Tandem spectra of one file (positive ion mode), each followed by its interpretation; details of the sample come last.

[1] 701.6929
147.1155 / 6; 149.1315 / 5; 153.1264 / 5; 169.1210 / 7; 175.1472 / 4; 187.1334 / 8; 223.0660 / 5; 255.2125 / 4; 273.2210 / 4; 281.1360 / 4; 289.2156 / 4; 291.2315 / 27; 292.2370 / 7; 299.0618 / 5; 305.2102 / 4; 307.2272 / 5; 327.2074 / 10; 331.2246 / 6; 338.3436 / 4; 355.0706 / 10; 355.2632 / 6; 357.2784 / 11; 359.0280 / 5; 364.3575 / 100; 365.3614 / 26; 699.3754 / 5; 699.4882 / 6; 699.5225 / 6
Tentative formulas, best first: C46H89N2O2+ 0.39. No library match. Elutes at 5.8 min.

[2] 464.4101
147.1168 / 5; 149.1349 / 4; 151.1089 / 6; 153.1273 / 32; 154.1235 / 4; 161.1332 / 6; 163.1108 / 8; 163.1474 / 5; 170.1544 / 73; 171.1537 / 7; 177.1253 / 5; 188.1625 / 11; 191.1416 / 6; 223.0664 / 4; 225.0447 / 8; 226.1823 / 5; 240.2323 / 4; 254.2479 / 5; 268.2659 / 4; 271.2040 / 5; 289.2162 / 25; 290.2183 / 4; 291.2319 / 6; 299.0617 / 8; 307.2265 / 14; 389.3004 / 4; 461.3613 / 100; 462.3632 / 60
Ion formula probably C29H54NO3+. Some main peaks are unassigned, so the spectrum may be mixed. Elutes at 6.2 min.

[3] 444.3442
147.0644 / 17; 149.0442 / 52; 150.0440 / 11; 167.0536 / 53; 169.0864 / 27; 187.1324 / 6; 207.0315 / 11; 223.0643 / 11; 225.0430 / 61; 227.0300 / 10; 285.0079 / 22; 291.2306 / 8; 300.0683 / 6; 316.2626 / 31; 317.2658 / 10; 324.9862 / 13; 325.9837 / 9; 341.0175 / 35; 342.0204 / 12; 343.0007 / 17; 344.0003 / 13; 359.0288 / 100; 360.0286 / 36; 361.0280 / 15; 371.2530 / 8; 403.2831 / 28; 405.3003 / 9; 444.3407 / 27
Reads as siloxane background ion. Confidence 0.95. Elutes at 5.9 min.

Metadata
MS platform: maXis
Material: synthetic acyl ester mixture with fatty acid C19:2
Run type: standard
Method: LC-MS/MS, maXis Q-ToF, positive mode
Dataset: Synthetic mixtures of acyl esters
Tags: acyl esters, lipid
MassIVE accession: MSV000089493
